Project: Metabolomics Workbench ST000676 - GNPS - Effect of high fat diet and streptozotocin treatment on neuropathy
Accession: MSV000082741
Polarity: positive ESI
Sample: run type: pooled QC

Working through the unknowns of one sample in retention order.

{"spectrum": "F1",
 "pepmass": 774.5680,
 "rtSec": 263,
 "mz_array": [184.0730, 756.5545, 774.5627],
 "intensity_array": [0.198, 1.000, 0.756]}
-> A weak lead: PC 34:2;O, C42H80NO9P, [M+H]+. This scan alone may not settle the call.
Assigned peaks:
m/z 774.5627 C42H81NO9P+ (precursor)
m/z 756.5545 C42H79NO8P+ (H2O lost)
m/z 184.0730 C5H15NO4P+

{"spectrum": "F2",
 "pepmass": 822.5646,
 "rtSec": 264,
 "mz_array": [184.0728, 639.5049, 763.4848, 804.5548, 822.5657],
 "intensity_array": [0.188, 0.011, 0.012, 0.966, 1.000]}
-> Likely the lipid PC 38:6;O (C46H80NO9P, [M+H]+).
Assigned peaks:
m/z 822.5657 C46H81NO9P+ (precursor)
m/z 804.5548 C46H79NO8P+ (H2O lost)
m/z 184.0728 C5H15NO4P+

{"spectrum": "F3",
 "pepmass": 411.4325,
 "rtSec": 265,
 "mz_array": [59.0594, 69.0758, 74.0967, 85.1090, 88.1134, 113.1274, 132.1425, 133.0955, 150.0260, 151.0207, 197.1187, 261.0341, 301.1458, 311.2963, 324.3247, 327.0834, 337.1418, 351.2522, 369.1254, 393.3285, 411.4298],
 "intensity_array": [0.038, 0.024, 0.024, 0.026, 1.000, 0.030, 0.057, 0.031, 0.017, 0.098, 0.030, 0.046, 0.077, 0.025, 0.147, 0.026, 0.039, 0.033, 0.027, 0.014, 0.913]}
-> Ion formula probably C26H55N2O+. This scan alone may not settle the call.

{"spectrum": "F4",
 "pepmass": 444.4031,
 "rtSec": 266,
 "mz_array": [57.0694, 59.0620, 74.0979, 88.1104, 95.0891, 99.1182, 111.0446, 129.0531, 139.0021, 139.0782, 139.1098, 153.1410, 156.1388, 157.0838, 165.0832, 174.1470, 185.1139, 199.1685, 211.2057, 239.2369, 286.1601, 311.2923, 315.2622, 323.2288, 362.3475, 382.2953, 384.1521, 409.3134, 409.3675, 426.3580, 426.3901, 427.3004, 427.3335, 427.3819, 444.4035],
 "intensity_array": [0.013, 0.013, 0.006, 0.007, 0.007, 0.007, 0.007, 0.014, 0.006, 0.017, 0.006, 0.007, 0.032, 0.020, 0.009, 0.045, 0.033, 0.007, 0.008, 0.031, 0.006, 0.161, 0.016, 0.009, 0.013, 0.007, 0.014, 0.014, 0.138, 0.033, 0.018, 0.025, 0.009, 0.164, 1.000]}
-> Ion formula probably C26H54NO4+. This scan alone may not settle the call.

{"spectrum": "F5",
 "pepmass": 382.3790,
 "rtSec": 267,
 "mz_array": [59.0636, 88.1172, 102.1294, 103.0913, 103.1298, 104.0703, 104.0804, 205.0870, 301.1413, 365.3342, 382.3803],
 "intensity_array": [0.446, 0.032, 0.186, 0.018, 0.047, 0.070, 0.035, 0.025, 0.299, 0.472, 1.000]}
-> Ion formula probably C23H48N3O+. This scan alone may not settle the call.

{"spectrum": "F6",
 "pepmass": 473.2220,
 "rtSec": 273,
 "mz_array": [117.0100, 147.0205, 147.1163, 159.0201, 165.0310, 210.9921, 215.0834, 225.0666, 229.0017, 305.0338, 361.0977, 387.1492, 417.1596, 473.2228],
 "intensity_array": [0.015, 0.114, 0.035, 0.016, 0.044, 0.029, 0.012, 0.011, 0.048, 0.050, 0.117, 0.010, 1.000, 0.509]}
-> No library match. Tentative formulas, best first: C23H39O6P2+ 0.36. Losses from the precursor: C4H8 to 417.1596.

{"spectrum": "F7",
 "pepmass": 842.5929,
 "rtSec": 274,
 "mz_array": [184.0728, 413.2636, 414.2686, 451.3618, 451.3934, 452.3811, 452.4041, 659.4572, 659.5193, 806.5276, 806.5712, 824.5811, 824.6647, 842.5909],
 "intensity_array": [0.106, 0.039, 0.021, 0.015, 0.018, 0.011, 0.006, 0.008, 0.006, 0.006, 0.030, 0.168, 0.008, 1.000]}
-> Ion formula probably C46H85NO10P+. This scan alone may not settle the call.
Assigned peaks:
m/z 842.5909 C46H85NO10P+ (precursor)
m/z 824.5811 C46H83NO9P+ (H2O lost)
m/z 806.5712 C46H81NO8P+ (2 H2O lost)
m/z 451.3618 C24H51O7+
m/z 184.0728 C5H15NO4P+

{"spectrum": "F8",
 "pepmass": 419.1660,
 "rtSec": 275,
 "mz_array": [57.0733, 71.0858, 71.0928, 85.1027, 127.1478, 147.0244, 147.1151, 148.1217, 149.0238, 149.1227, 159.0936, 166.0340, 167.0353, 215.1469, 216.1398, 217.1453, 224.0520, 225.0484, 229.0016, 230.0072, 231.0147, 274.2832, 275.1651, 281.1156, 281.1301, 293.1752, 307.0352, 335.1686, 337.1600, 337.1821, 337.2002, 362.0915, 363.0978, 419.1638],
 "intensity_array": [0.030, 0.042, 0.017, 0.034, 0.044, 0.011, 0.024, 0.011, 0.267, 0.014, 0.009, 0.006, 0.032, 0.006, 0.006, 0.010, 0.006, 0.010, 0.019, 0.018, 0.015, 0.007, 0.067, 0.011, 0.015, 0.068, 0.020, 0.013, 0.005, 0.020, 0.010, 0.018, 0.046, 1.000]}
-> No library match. No confident formula. Fragments with one fitting formula: 127.1478 C9H19+, 71.0858 C5H11+.

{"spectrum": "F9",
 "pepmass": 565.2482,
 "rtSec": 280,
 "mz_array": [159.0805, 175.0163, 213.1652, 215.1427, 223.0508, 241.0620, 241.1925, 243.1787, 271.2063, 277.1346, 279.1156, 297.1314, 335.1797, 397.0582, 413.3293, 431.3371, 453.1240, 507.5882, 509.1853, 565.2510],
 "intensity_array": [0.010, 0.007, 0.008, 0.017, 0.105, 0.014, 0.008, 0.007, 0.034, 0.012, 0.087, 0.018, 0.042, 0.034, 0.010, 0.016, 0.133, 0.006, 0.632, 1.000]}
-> Ion formula probably C29H43O7P2+.
Assigned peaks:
m/z 565.2510 C29H43O7P2+ (precursor)
m/z 509.1853 C25H35O7P2+ (C4H8 lost)
m/z 453.1240 C21H27O7P2+ (C8H16 lost)
m/z 397.0582 C17H19O7P2+ (C12H24 lost)
m/z 335.1797 C26H23+
m/z 271.2063 C19H27O+
m/z 223.0508 C11H12O3P+

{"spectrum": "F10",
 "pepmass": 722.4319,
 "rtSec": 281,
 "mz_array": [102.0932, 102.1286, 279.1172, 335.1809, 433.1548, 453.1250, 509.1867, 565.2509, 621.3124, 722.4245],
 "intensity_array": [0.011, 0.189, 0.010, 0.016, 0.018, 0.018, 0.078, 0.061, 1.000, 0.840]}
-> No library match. Tentative formulas, best first: C35H64NO14+ 0.31. Fragments with one fitting formula: 102.1286 C6H16N+.

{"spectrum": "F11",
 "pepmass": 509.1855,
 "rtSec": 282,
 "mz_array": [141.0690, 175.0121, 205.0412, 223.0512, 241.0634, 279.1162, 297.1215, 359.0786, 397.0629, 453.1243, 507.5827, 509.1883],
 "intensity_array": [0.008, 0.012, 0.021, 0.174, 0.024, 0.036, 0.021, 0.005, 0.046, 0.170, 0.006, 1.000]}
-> Likely metal adduct ion.

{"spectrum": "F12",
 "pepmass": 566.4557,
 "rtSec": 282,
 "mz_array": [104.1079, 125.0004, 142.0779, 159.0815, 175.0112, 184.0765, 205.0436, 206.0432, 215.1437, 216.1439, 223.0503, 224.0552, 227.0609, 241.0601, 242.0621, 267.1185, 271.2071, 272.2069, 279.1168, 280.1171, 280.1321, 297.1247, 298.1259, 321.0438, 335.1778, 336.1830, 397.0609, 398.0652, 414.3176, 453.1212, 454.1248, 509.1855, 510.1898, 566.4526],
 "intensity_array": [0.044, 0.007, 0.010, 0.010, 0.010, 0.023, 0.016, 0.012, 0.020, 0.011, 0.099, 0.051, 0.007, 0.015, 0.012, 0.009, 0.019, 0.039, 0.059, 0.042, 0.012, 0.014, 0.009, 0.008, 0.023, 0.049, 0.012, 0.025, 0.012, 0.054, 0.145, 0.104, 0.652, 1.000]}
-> Ion formula probably C30H65NO6P+.

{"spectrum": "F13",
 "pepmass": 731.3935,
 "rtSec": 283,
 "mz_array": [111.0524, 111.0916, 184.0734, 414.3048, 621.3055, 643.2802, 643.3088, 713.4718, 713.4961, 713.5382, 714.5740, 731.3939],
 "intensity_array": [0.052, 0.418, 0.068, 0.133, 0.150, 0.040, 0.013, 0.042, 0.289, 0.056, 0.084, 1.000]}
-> Ion formula probably C41H52N6NaO5+. This scan alone may not settle the call.
Assigned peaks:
m/z 731.3939 C41H52N6NaO5+ (precursor)
m/z 184.0734 C10H11NNaO+
m/z 111.0916 C6H11N2+
m/z 111.0524 C3H8N2NaO+
Structure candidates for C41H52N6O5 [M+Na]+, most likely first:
Palinavir, CC(C)C(NC(=O)c1ccc2ccccc2n1)C(=O)NC(Cc1ccccc1)C(O)CN1CCC(OCc2ccncc2)CC1C(=O)NC(C)(C)C: 15%
other: 85%

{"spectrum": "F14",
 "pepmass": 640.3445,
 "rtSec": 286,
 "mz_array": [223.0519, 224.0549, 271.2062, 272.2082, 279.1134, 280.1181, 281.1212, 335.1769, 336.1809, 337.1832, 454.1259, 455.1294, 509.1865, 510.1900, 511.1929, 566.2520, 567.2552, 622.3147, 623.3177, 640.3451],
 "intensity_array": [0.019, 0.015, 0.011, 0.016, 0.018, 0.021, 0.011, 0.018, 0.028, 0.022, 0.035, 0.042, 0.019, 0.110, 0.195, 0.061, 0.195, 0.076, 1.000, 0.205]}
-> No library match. No confident formula. Losses from the precursor: NH3 to 623.3177.

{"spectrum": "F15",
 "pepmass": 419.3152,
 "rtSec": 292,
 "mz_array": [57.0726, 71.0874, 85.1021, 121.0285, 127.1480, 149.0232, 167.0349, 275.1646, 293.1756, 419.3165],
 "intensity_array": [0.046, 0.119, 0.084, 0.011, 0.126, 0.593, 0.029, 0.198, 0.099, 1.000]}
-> [M+H]+ of C26H42O4; probably Diisononyl phthalate, CC(C)CCCCCCOC(=O)c1ccccc1C(=O)OCCCCCCC(C)C or a near isomer. Likely class: Benzene and substituted derivatives.
Assigned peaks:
m/z 419.3165 C26H43O4+ (precursor)
m/z 293.1756 C17H25O4+ (C9H18 lost)
m/z 275.1646 C17H23O3+ (C9H20O lost)
m/z 149.0232 C8H5O3+
m/z 127.1480 C9H19+
m/z 85.1021 C6H13+
Structure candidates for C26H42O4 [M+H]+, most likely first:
Diisononyl phthalate, CC(C)CCCCCCOC(=O)c1ccccc1C(=O)OCCCCCCC(C)C: 76%
Bis(3,5,5-trimethylhexyl) phthalate, CC(CCOC(=O)c1ccccc1C(=O)OCCC(C)CC(C)(C)C)CC(C)(C)C: 8%
other: 16%

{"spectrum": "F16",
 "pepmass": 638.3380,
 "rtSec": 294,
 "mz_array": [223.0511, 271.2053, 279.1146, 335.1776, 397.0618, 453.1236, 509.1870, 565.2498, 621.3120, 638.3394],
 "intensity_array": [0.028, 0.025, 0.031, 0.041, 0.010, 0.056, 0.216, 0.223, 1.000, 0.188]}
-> Ion formula probably C33H54NO7P2+.
Assigned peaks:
m/z 638.3394 C33H54NO7P2+ (precursor)
m/z 621.3120 C33H51O7P2+ (NH3 lost)
m/z 565.2498 C29H43O7P2+ (C4H11N lost)
m/z 509.1870 C25H35O7P2+ (C8H19N lost)
m/z 453.1236 C21H27O7P2+ (C12H27N lost)
Structure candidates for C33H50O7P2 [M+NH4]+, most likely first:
CC(C)(C)c1ccc(OP2OCC3(CO2)COP(=O)(Oc2ccc(C(C)(C)C)cc2C(C)(C)C)OC3)c(C(C)(C)C)c1: 39%
other: 61%
